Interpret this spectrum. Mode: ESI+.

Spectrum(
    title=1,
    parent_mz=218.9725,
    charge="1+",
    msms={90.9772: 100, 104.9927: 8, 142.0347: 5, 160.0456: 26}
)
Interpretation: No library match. Tentative formulas, best first: C3H8O7PS+ (score 0.09, explains 42%). Observed at 0.9 min.

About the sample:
Source given for the study: environmental samples
MS platform: Q Exactive
Preparation in this study: Solid-phase extracted (PPL) seawater DOM; native spray infusion with or without metal mix (Fe) addition; Q Exactive.
Material: surface seawater DOM (PPL extract)
Setting: California Current Ecosystem surface seawater
Treatment: no metal added
Method: native electrospray, Q Exactive
Project: CCE 2017 Functional Metabolomics II (Native Spray - Metal Addition)
Accession: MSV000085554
